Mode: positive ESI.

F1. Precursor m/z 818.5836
<89.058, 5>
<133.085, 7> <C6H13O3+>
<255.232, 100> <C16H31O2+>
<256.235, 13>
<818.582, 39> <precursor>
-> Likely CCCCCCCCCCCCCC(=O)OCCOCCOCCOCCOCCOCCOCCOCCOCCOCCOCCOCCOCCO or a close isomer (C40H80O15, [M+NH4]+). Likely class: Fatty Acyls. Eluted at 407 s.
Structure candidates for C40H80O15 [M+NH4]+, most likely first: CCCCCCCCCCCCCC(=O)OCCOCCOCCOCCOCCOCCOCCOCCOCCOCCOCCOCCOCCO 0.78 | something else 0.22

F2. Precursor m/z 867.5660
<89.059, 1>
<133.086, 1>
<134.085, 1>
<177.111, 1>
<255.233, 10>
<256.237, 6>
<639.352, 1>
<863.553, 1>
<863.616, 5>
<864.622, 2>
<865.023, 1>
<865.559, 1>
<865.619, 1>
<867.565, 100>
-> Tentative composition C42H84NaO16+. This ion alone may not settle the call. Eluted at 408 s.

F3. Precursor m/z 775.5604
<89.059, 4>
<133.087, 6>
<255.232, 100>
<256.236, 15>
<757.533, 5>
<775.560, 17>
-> Tentative composition C39H81O14+. What was isolated is the M+2 isotope of that ion. Eluted at 408 s.

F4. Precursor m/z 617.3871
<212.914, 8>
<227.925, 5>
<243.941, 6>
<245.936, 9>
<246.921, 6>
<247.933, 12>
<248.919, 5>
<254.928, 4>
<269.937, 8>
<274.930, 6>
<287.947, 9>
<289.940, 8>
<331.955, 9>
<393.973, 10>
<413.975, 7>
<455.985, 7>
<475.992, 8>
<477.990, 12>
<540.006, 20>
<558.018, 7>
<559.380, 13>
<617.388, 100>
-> Tentative composition C30H58NaO11+. This scan alone may not settle the call. Eluted at 413 s.

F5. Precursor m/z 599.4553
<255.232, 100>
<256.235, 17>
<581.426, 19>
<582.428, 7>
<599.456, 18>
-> Tentative composition C31H65O10+. What was isolated is the M+2 isotope of that ion. Eluted at 413 s.

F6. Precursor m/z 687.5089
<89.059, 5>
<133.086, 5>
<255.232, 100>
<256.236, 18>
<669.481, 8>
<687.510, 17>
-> Ion C35H73O12+, likely [M+H]+ of C35H72O12; structure open. Likely class: Organooxygen compounds. What was isolated is the M+2 isotope of that ion. Eluted at 413 s.

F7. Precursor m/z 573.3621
<113.135, 1>
<149.098, 1>
<225.150, 1>
<243.287, 1>
<255.161, 1>
<257.233, 1>
<259.093, 1>
<305.156, 1> <C12H26NaO7+>
<319.141, 1>
<319.267, 1>
<345.134, 1>
<356.278, 1>
<363.161, 5> <C14H28NaO9+>
<364.166, 2>
<495.340, 1>
<499.282, 1>
<515.356, 7>
<525.289, 1>
<563.791, 1>
<570.446, 1>
<571.472, 1>
<573.361, 100> <precursor>
-> Ion C28H54NaO10+, likely [M+Na]+ of C28H54O10; structure open. This scan alone may not settle the call. Eluted at 413 s.
Structure candidates for C28H54O10 [M+Na]+, most likely first: CCCCCCCCCCCCCC(=O)OCCOCCOCCOCCOCCOCCOCC(=O)O (in silico) 0.18 | something else 0.82

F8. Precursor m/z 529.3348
<89.058, 1>
<103.077, 1>
<107.083, 1>
<133.067, 1>
<157.085, 1> <C8H13O3+>
<175.150, 1>
<189.130, 1>
<216.853, 1>
<256.235, 1>
<257.248, 1> <C16H33O2+>
<261.101, 1>
<261.128, 2>
<301.125, 1> <C12H22NaO7+>
<319.136, 10>
<320.111, 1>
<320.145, 3>
<348.804, 1>
<448.442, 1>
<471.330, 4>
<472.338, 1>
<527.359, 1>
<529.335, 100> <precursor>
-> Tentative composition C26H50NaO9+. This scan alone may not settle the call. Eluted at 414 s.

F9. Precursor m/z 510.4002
<255.232, 100> <C16H31O2+>
<256.236, 21>
<493.373, 16> <C26H53O8+ (NH3 lost)>
<510.398, 10> <precursor>
-> [M+NH4]+ of C26H52O8; a weak lead is CCCCCCCCCCCCCC(=O)OCCOCCOCCOCCOCCOCCO or something close to it. Eluted at 417 s.
Structure candidates for C26H52O8 [M+NH4]+, most likely first: CCCCCCCCCCCCCC(=O)OCCOCCOCCOCCOCCOCCO 0.60 | something else 0.40

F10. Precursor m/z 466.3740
<255.232, 100> <C16H31O2+>
<256.234, 18>
<449.350, 10>
-> [M+NH4]+ of C24H48O7; a weak lead is CCCCCCCCCCCCCC(=O)OCCOCCOCCOCCOCCO or something close to it. Eluted at 417 s.
Structure candidates for C24H48O7 [M+NH4]+, most likely first: CCCCCCCCCCCCCC(=O)OCCOCCOCCOCCOCCO 0.67 | something else 0.33

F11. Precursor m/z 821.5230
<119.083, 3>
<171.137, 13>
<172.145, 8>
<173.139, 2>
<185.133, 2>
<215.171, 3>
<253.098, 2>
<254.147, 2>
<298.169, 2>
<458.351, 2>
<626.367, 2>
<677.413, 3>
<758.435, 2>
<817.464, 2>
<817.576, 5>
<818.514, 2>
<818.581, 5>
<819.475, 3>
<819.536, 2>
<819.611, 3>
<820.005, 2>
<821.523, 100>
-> Tentative composition C40H78NaO15+. This scan alone may not settle the call. Eluted at 419 s.

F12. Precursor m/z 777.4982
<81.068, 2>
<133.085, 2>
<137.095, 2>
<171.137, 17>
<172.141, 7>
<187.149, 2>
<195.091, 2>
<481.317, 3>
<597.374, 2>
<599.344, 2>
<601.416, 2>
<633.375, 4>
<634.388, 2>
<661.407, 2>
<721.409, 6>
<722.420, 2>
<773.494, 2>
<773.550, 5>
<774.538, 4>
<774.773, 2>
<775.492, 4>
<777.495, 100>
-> Tentative composition C38H74NaO14+. This scan alone may not settle the call. Eluted at 420 s.

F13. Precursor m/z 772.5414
<87.044, 4> <C4H7O2+>
<89.059, 8> <C4H9O2+>
<133.089, 6>
<136.119, 4>
<171.138, 100> <C10H19O2+>
<172.144, 11>
<199.130, 5>
<383.276, 4> <C22H39O5+>
<770.469, 5>
<772.539, 40> <precursor>
-> Tentative composition C38H78NO14+. Eluted at 420 s.

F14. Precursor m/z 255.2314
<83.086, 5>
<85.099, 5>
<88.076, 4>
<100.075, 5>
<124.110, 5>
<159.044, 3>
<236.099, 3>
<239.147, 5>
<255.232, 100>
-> Ion C16H31O2+, likely [M+H]+ of C16H30O2; structure open. Eluted at 421 s.

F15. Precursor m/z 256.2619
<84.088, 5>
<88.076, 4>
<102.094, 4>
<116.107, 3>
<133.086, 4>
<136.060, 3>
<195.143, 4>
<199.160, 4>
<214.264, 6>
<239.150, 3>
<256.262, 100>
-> The ion is C16H34NO+. This scan alone may not settle the call. Eluted at 423 s.

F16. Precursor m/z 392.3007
<149.133, 8> <C11H17+>
<166.086, 9> <C9H12NO2+>
<227.201, 100> <C14H27O2+>
<228.149, 7>
<228.206, 23>
<299.138, 5>
<345.153, 6>
<348.857, 7>
<357.194, 9>
-> Tentative composition C20H42NO6+. Eluted at 428 s.
Structure candidates for C20H38O6 [M+NH4]+, most likely first: CC(CCCCCCCCC(=O)CCCO)OC1OC(C)C(O)CC1O 0.20 | ascr#24, CC(CCCCCCCCCCCC(=O)O)OC1OC(C)C(O)CC1O 0.07 | oscr#24, CC1OC(OCCCCCCCCCCCCCC(=O)O)C(O)CC1O 0.03 | something else 0.70

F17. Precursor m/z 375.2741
<89.059, 11> <C4H9O2+>
<103.039, 7> <C4H7O3+>
<159.830, 10>
<184.987, 8>
<227.200, 100> <C14H27O2+>
<228.098, 9>
<228.204, 12>
<296.312, 9>
<305.801, 5>
<354.794, 7>
<373.189, 8>
-> Tentative composition C20H39O6+. Eluted at 430 s.
Structure candidates for C20H38O6 [M+H]+, most likely first: 2-[2-(3-methoxy-3-oxopropoxy)ethoxy]ethyl dodecanoate, CCCCCCCCCCCC(=O)OCCOCCOCCC(=O)OC 0.27 | 2-[2-(2-acetyloxyethoxy)ethoxy]ethyl dodecanoate, CCCCCCCCCCCC(=O)OCCOCCOCCOC(C)=O 0.03 | something else 0.70

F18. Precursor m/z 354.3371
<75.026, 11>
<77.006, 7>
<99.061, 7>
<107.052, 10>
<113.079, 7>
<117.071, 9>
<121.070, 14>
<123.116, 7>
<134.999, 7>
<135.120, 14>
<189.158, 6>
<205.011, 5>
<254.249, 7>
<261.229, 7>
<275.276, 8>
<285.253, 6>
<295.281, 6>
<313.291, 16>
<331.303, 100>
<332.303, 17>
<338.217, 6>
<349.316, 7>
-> Tentative composition C22H44NO2+. Some main peaks are unassigned, so the spectrum may be mixed. Eluted at 435 s.

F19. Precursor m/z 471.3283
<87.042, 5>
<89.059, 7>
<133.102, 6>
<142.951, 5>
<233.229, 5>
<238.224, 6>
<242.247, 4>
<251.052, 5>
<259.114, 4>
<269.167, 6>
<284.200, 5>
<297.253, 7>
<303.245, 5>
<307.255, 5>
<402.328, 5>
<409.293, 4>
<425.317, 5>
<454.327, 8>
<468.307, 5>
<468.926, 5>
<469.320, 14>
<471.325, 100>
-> Tentative composition C24H48NaO7+. This ion alone may not settle the call. Eluted at 436 s.

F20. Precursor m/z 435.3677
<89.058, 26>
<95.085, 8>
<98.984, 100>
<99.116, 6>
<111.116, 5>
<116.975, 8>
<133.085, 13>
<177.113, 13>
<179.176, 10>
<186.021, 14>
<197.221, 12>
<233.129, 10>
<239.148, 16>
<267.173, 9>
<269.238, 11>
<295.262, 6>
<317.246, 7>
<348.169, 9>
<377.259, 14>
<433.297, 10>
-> Tentative composition C24H51O6+. Some main peaks are unassigned, so the spectrum may be mixed. Eluted at 437 s.

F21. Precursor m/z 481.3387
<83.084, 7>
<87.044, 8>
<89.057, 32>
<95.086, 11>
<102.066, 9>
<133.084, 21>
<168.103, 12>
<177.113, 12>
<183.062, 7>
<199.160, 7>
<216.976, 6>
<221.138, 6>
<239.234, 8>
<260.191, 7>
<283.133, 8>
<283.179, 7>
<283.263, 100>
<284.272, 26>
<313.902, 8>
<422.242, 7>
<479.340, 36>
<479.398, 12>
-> Fragments with one fitting formula: 95.086 C7H11+, 87.044 C4H7O2+. Formula: undetermined. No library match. Eluted at 439 s.

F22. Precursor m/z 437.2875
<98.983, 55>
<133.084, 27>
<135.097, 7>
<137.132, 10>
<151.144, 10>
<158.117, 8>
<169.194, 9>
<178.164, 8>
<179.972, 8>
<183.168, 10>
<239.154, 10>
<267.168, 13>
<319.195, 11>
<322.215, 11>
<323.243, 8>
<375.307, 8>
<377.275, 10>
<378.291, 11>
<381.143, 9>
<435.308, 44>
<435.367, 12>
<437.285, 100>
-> Tentative composition C23H42NaO6+. This scan alone may not settle the call. Eluted at 439 s.

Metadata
Sample origin: Homo sapiens
Mass spectrometer: maXis impact HD
Study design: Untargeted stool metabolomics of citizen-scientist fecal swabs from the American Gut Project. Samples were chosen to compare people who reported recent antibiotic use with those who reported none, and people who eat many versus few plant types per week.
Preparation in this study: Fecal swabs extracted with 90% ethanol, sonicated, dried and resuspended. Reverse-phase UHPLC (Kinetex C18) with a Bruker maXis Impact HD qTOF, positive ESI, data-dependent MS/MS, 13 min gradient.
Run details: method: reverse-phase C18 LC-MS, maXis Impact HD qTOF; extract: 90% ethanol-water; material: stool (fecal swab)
Project: American Gut Phase 1 - Metabolomics
Keywords: human, stool, fecal, metabolome
